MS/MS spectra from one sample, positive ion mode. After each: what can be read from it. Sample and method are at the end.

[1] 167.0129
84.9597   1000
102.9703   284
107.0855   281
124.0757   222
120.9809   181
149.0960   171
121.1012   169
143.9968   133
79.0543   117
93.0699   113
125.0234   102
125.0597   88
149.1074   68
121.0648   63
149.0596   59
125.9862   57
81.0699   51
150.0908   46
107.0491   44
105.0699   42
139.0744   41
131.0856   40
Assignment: Reads as calcium adduct ion (CaC5H7N2O2+). Estimated probability 0.54. Retention time: 160 s.

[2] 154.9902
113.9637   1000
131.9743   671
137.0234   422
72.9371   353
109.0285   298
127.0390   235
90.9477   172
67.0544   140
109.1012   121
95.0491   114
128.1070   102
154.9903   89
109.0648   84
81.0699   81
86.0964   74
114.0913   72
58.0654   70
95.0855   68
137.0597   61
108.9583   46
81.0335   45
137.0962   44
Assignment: Reads as iron adduct ion (FeC4H7N2O+). Estimated probability 0.93. Retention time: 161 s.

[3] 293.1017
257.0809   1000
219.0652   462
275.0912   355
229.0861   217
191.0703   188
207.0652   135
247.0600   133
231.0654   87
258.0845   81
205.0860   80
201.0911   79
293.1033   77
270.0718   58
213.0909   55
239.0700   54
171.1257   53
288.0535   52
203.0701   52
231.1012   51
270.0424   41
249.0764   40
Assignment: [M+H]+ of C15H16O6; probably Altenuene, COc1cc(O)c2c(c1)C1=CC(O)C(O)CC1(C)OC2=O or a near isomer. Estimated probability 0.75. Retention time: 162 s.
Peaks: 293.1033 precursor; 275.0912 C15H15O5+; 257.0809 C15H13O4+; 249.0764 C13H13O5+; 247.0600 C13H11O5+; 239.0700 C15H11O3+; 231.1012 C14H15O3+; 231.0654 C13H11O4+; 229.0861 C14H13O3+; 219.0652 C12H11O4+; 213.0909 C14H13O2+; 207.0652 C11H11O4+; 205.0860 C12H13O3+; 203.0701 C12H11O3+; 201.0911 C13H13O2+; 191.0703 C11H11O3+
Ranked candidates for C15H16O6 [M+H]+: 47% Altenuene, COc1cc(O)c2c(c1)C1=CC(O)C(O)CC1(C)OC2=O; 6% COc1cc(O)c2c(c1)C1=C(C)CC(O)C(O)C1OC2=O; 47% something else

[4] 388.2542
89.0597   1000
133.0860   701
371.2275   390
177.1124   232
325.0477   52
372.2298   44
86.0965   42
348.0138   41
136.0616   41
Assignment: [M+NH4]+ of C16H34O9, probably Octaethylene glycol, OCCOCCOCCOCCOCCOCCOCCOCCO. Likely class: Organooxygen compounds. Estimated probability 0.89. Retention time: 162 s.
Peaks: 371.2275 C16H35O9+; 177.1124 C8H17O4+; 133.0860 C6H13O3+; 89.0597 C4H9O2+
Ranked candidates for C16H34O9 [M+NH4]+: 89% Octaethylene glycol, OCCOCCOCCOCCOCCOCCOCCOCCO; 11% something else

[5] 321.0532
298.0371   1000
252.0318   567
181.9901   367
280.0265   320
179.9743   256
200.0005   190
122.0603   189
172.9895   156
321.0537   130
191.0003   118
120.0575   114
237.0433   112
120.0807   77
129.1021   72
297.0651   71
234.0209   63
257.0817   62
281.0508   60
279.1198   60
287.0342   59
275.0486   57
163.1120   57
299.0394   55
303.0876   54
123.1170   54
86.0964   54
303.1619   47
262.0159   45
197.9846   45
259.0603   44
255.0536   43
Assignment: Reads as iron adduct ion (FeC13H17N2O4+). Estimated probability 0.72. Retention time: 163 s.

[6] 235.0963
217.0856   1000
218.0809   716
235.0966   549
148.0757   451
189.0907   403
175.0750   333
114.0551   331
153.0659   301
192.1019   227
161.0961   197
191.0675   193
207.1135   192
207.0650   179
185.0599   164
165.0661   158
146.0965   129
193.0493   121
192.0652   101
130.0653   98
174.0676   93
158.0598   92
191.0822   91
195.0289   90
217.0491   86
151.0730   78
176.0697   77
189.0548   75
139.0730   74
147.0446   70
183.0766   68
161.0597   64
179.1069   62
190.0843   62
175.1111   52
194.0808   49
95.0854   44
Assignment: Losses from the precursor: H2O to 217.0856, CH2O2 to 189.0907, C2H4O2 to 175.0750, C2H2O3 to 161.0961. Small ions: 130.0653 C9H8N+, 114.0551 C5H8NO2+. Retention time: 163 s.

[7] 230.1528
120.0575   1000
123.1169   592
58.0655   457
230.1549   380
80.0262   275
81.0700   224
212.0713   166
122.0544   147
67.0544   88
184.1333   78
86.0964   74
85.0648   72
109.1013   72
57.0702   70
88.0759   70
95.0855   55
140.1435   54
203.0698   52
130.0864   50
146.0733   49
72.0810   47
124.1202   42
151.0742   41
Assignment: Small ions: 140.1435 C9H18N+, 123.1169 C9H15+, 109.1013 C8H13+, 95.0855 C7H11+, 88.0759 C4H10NO+, 86.0964 C5H12N+, 85.0648 C5H9O+, 81.0700 C6H9+, 67.0544 C5H7+, 58.0655 C3H8N+, 57.0702 C4H9+. Retention time: 163 s.

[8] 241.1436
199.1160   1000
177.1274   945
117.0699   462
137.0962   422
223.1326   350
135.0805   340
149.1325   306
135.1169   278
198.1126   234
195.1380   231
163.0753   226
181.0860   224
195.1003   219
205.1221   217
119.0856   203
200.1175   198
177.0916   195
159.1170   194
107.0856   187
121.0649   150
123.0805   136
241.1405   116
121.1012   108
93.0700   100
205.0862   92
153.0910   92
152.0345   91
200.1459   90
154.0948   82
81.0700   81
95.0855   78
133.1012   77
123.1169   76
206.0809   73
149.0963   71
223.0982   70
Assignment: Ion C13H21O4+, likely [M+H]+ of C13H20O4; structure open. Estimated probability 0.93. Retention time: 164 s.
Peaks: 223.1326 C13H19O3+; 205.1221 C13H17O2+; 195.1380 C12H19O2+; 181.0860 C10H13O3+; 177.1274 C12H17O+; 177.0916 C11H13O2+; 163.0753 C10H11O2+; 159.1170 C12H15+; 153.0910 C9H13O2+; 149.1325 C11H17+; 149.0963 C10H13O+; 137.0962 C9H13O+; 135.1169 C10H15+; 135.0805 C9H11O+; 133.1012 C10H13+; 123.1169 C9H15+; 123.0805 C8H11O+; 121.1012 C9H13+; 121.0649 C8H9O+; 119.0856 C9H11+; 117.0699 C9H9+; 107.0856 C8H11+; 95.0855 C7H11+; 93.0700 C7H9+; 81.0700 C6H9+

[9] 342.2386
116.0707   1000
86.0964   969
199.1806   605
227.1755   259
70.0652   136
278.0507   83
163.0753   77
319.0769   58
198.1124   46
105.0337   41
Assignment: Tentatively Ile-Ile-Pro, CCC(C)C(N)C(=O)NC(C(=O)N1CCCC1C(=O)O)C(C)CC or a related isomer (C17H31N3O4, [M+H]+). Likely class: Carboxylic acids and derivatives. Estimated probability 0.52. Retention time: 165 s.
Peaks: 227.1755 C12H23N2O2+; 199.1806 C11H23N2O+; 198.1124 C10H16NO3+; 163.0753 C10H11O2+; 116.0707 C5H10NO2+; 105.0337 C7H5O+; 86.0964 C5H12N+; 70.0652 C4H8N+
Ranked candidates for C17H31N3O4 [M+H]+: 25% Ile-Ile-Pro, CCC(C)C(N)C(=O)NC(C(=O)N1CCCC1C(=O)O)C(C)CC; 8% Ile-Leu-Pro, CCC(C)C(N)C(=O)NC(CC(C)C)C(=O)N1CCCC1C(=O)O; 5% Leu-Ile-Pro, CCC(C)C(NC(=O)C(N)CC(C)C)C(=O)N1CCCC1C(=O)O; 5% Leu-Leu-Pro, CC(C)CC(N)C(=O)NC(CC(C)C)C(=O)N1CCCC1C(=O)O; 57% something else

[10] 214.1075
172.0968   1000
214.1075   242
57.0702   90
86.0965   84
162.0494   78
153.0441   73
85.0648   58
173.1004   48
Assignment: Ion C10H16NO4+, likely [M+H]+ of C10H15NO4; structure open. Estimated probability 0.70. Retention time: 166 s.
Peaks: 214.1075 precursor; 172.0968 C8H14NO3+; 86.0965 C5H12N+; 85.0648 C5H9O+; 57.0702 C4H9+

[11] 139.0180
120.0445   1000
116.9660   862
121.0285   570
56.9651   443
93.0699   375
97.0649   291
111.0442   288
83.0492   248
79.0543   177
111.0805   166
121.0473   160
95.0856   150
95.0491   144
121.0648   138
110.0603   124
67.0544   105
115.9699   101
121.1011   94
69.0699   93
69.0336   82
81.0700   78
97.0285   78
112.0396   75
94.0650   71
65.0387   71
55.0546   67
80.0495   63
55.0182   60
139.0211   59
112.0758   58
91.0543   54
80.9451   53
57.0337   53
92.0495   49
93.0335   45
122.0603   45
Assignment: Small ions: 65.0387 C5H5+, 55.0546 C4H7+. Retention time: 166 s.

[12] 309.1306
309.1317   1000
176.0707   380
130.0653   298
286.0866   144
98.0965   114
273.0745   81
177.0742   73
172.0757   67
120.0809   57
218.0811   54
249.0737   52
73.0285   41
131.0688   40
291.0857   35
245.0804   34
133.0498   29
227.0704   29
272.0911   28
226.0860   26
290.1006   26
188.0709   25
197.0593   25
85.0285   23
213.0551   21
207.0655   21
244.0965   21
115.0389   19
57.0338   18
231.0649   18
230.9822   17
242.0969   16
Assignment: Small ions: 133.0498 C5H9O4+, 130.0653 C9H8N+, 120.0809 C8H10N+, 115.0389 C5H7O3+, 98.0965 C6H12N+, 85.0285 C4H5O2+, 73.0285 C3H5O2+. Retention time: 167 s.

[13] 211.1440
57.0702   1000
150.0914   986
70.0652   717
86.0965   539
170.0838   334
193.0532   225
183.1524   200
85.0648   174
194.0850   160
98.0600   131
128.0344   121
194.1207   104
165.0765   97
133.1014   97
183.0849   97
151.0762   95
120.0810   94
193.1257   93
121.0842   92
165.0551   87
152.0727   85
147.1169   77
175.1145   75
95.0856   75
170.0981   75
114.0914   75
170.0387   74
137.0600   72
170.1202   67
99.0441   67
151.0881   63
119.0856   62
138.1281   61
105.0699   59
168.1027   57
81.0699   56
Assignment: Tentative formulas, best first: C11H19N2O2+ (score 0.71, explains 53%). If C11H19N2O2+: main product ions: 168.1027 C9H14NO2+, 151.0762 C9H11O2+, 150.0914 C9H12NO+, 138.1281 C9H16N+, 137.0600 C8H9O2+, 133.1014 C10H13+, 120.0810 C8H10N+, 119.0856 C9H11+, 114.0914 C6H12NO+, 105.0699 C8H9+, 99.0441 C5H7O2+, 98.0600 C5H8NO+, 95.0856 C7H11+, 86.0965 C5H12N+, 85.0648 C5H9O+, 81.0699 C6H9+, 70.0652 C4H8N+, 57.0702 C4H9+. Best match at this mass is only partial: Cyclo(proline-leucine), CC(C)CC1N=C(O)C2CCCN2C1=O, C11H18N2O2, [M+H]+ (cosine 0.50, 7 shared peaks). Retention time: 169 s.

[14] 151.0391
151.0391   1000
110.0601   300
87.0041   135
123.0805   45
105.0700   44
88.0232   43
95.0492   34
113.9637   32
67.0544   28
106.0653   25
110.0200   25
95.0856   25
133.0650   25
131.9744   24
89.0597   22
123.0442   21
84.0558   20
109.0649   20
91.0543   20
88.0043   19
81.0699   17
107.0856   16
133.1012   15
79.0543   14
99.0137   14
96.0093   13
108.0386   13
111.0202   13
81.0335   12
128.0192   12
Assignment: The ion is C8H7O3+. Possibly formed in the source. Retention time: 169 s.

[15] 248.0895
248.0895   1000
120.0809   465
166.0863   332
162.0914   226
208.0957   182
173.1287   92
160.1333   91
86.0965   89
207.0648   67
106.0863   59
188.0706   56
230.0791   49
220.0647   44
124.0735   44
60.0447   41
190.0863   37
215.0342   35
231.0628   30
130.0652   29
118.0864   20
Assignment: Ion formula probably C11H15NNaO4+. Estimated probability 0.59. Retention time: 169 s.
Peaks: 248.0895 precursor; 231.0628 C11H12NaO4+; 230.0791 C11H13NNaO3+; 207.0648 C11H11O4+; 190.0863 C11H12NO2+; 188.0706 C11H10NO2+; 166.0863 C9H12NO2+; 162.0914 C10H12NO+; 130.0652 C9H8N+; 124.0735 C5H11NNaO+; 120.0809 C8H10N+; 118.0864 C5H12NO2+; 106.0863 C4H12NO2+; 86.0965 C5H12N+; 60.0447 C2H6NO+

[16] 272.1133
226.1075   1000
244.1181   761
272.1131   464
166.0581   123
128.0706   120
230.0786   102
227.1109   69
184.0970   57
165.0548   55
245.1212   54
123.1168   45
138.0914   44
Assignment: Ion C12H18NO6+, likely [M+H]+ of C12H17NO6; structure open. A better scan would help confirm this. Estimated probability 0.76. Retention time: 170 s.
Peaks: 272.1131 precursor; 244.1181 C11H18NO5+; 230.0786 C10H14O6+•; 226.1075 C11H16NO4+; 184.0970 C9H14NO3+; 165.0548 C9H9O3+; 138.0914 C8H12NO+; 128.0706 C6H10NO2+; 123.1168 C9H15+

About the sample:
Sample origin: Alternaria
Instrument: Q Exactive
Method: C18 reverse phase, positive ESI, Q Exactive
Time: 3 weeks
Material: fungal culture extract
Extract: ethyl acetate
Dataset: Chemical and Genetic Fungal Diversity
Repository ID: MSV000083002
